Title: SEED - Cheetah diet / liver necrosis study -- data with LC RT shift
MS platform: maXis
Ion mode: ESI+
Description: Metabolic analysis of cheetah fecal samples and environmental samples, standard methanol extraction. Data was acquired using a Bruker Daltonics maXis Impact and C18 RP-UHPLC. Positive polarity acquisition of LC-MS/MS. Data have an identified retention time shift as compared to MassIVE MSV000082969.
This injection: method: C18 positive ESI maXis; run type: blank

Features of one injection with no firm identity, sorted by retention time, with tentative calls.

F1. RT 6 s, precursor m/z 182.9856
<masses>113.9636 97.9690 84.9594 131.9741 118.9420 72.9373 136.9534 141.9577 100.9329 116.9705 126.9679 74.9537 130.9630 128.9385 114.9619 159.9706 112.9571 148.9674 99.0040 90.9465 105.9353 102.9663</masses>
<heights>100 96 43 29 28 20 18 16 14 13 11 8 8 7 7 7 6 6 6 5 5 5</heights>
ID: Reads as inorganic or metal-containing ion.

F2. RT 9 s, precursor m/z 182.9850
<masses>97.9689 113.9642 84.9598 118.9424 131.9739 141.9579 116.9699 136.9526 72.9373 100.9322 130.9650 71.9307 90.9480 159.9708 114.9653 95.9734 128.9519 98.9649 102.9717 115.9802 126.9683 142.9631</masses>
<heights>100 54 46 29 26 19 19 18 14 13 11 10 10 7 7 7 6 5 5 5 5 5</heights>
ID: Reads as inorganic or metal-containing ion.

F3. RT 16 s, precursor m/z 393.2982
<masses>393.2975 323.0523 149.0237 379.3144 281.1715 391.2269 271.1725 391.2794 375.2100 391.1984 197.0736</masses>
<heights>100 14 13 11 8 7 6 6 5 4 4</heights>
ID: Ion formula probably C22H42NaO4+.

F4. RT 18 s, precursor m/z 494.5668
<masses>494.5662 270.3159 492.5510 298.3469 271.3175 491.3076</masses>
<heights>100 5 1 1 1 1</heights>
<ion>"precursor" "C18H40N+" "" "C20H44N+" "" ""</ion>
ID: Tentatively Dihexadecyldimethylammonium, CCCCCCCCCCCCCCCC[N+](C)(C)CCCCCCCCCCCCCCCC or a related isomer (C34H72N, [M]+).
Chance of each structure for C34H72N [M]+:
Dihexadecyldimethylammonium, CCCCCCCCCCCCCCCC[N+](C)(C)CCCCCCCCCCCCCCCC (0.60)
hexadecan-2-yl-hexadecyl-dimethylazanium, CCCCCCCCCCCCCCCC[N+](C)(C)C(C)CCCCCCCCCCCCCC (0.03)
bis(2-hexyldecyl)-dimethylazanium, CCCCCCCCC(CCCCCC)C[N+](C)(C)CC(CCCCCC)CCCCCCCC (0.03)
other (0.34)

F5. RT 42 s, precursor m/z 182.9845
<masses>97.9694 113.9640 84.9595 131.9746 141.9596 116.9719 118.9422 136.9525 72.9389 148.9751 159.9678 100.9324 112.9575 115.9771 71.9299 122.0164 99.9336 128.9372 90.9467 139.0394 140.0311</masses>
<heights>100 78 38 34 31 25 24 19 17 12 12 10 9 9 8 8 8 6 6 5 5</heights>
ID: Reads as inorganic or metal-containing ion.

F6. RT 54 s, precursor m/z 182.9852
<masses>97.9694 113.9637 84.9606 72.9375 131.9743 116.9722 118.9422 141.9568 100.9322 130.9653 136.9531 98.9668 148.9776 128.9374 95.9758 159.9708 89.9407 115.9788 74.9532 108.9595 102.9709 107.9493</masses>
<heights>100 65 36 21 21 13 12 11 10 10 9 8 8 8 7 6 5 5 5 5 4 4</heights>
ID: Reads as inorganic or metal-containing ion.

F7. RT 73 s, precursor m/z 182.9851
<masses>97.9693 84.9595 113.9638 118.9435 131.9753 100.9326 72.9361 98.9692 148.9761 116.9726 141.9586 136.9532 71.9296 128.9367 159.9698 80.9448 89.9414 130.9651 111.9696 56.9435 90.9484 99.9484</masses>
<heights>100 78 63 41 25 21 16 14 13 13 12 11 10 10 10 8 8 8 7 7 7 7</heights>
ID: Reads as inorganic or metal-containing ion.

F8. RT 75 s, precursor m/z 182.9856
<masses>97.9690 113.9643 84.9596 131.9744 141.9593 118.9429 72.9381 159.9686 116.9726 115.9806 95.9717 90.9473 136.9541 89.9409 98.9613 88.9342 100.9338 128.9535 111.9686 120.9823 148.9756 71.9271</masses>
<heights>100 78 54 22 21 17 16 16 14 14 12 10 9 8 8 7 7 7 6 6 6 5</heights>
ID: Reads as inorganic or metal-containing ion.

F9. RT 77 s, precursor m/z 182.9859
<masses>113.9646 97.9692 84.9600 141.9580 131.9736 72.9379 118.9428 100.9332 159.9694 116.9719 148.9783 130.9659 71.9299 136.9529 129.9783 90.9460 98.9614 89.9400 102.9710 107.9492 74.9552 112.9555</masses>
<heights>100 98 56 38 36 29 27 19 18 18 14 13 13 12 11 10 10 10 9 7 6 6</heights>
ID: Reads as inorganic or metal-containing ion.

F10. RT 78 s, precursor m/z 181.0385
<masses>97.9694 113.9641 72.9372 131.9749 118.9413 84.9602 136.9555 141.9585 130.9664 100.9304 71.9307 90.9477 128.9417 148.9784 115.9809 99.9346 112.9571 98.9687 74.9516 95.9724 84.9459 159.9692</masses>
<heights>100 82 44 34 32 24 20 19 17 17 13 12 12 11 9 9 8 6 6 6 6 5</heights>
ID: Reads as inorganic or metal-containing ion.

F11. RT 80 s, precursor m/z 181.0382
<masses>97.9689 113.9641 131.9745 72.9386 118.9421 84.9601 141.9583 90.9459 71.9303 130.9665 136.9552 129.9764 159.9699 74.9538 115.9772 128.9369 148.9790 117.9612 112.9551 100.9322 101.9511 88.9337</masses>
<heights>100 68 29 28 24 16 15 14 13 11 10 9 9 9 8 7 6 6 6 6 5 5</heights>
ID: Reads as inorganic or metal-containing ion.

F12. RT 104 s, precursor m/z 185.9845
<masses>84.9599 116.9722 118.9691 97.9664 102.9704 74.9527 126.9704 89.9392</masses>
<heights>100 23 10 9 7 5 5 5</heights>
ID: Reads as inorganic or metal-containing ion.

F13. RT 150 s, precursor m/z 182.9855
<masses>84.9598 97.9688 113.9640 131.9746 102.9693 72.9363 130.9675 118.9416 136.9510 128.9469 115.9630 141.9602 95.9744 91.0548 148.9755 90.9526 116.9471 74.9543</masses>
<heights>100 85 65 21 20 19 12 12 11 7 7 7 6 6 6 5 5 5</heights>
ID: Reads as inorganic or metal-containing ion.

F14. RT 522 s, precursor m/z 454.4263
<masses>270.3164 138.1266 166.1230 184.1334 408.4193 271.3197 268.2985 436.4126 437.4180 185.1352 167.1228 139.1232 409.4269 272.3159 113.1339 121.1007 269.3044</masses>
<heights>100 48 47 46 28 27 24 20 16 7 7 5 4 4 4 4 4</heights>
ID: Neutral losses: CH2O2 to 408.4193.

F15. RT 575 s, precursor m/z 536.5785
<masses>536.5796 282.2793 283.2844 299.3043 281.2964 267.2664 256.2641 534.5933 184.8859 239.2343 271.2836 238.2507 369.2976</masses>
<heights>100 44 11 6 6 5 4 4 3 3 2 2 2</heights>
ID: Tentative formulas, best first: C36H74NO+ (score 0.10, explains 30%).

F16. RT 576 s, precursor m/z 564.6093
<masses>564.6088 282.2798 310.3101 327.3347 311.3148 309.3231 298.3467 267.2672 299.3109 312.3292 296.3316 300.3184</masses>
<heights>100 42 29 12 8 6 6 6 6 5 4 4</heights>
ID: Tentative formulas, best first: C38H78NO+ (score 0.57, explains 55%). The first would be C38H77NO as [M+H]+. Under C38H78NO+: fragments: 310.3101 C20H40NO+, 298.3467 C20H44N+, 296.3316 C20H42N+, 282.2798 C18H36NO+, 267.2672 C18H35O+.

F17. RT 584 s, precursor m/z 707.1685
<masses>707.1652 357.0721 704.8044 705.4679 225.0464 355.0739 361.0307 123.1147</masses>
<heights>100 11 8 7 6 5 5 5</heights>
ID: Reads as siloxane background ion. This scan alone may not settle the call.

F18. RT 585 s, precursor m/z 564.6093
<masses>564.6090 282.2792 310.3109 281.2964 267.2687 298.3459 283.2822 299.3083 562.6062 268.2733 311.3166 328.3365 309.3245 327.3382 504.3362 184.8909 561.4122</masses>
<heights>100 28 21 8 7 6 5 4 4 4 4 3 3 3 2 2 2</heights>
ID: Tentative formulas, best first: C38H78NO+ (score 0.59, explains 40%). The first would be C38H77NO as [M+H]+. Under C38H78NO+: peaks explained: 310.3109 C20H40NO+, 298.3459 C20H44N+, 282.2792 C18H36NO+, 267.2687 C18H35O+.

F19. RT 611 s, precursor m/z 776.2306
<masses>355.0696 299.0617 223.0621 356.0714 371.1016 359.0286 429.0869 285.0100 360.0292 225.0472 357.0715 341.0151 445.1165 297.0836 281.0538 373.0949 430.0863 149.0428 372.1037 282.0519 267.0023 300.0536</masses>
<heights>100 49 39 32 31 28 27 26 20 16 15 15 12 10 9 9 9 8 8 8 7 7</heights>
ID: Reads as siloxane background ion.

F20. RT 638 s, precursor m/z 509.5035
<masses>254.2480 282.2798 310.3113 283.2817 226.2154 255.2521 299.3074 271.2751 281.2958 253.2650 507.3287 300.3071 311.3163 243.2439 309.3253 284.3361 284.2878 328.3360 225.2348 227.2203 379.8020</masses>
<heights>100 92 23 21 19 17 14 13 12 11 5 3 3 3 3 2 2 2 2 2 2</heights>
<ion>"C16H32NO+" "C18H36NO+" "C20H40NO+" "" "" "" "" "C16H35N2O+" "C18H37N2+" "C16H33N2+" "" "" "" "" "" "" "" "" "" "" ""</ion>
ID: Tentatively N-[2-(tetradecanoylamino)ethyl]hexadecanamide, CCCCCCCCCCCCCCCC(=O)NCCNC(=O)CCCCCCCCCCCCC or a related isomer (C32H64N2O2, [M+H]+).
Chance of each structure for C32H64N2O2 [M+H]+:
N-[2-(tetradecanoylamino)ethyl]hexadecanamide, CCCCCCCCCCCCCCCC(=O)NCCNC(=O)CCCCCCCCCCCCC (0.50)
other (0.50)

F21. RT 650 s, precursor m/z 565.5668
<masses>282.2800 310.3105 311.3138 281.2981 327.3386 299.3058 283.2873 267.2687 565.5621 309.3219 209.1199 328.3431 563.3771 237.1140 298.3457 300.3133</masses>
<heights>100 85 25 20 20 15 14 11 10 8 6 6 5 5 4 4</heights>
<ion>"C18H36NO+" "C20H40NO+" "" "" "C20H43N2O+" "C18H39N2O+" "" "C18H35O+" "precursor" "" "" "" "" "" "" ""</ion>
ID: Likely N-[2-(hexadecanoylamino)ethyl]octadecanamide, CCCCCCCCCCCCCCCCCC(=O)NCCNC(=O)CCCCCCCCCCCCCCC or a close isomer (C36H72N2O2, [M+H]+).
Chance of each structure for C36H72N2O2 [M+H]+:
N-[2-(hexadecanoylamino)ethyl]octadecanamide, CCCCCCCCCCCCCCCCCC(=O)NCCNC(=O)CCCCCCCCCCCCCCC (0.73)
other (0.27)

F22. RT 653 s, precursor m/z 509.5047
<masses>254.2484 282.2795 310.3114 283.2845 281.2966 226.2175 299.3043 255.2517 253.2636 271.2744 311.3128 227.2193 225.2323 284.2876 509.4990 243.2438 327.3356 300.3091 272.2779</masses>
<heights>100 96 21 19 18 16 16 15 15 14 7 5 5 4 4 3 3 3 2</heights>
<ion>"C16H32NO+" "C18H36NO+" "C20H40NO+" "" "" "C14H28NO+" "C18H39N2O+" "" "C16H33N2+" "C16H35N2O+" "" "" "C14H29N2+" "" "precursor" "" "" "" ""</ion>
ID: Tentatively N-[2-(tetradecanoylamino)ethyl]hexadecanamide, CCCCCCCCCCCCCCCC(=O)NCCNC(=O)CCCCCCCCCCCCC or a related isomer (C32H64N2O2, [M+H]+).
Chance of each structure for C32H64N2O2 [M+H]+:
N-[2-(tetradecanoylamino)ethyl]hexadecanamide, CCCCCCCCCCCCCCCC(=O)NCCNC(=O)CCCCCCCCCCCCC (0.50)
other (0.50)
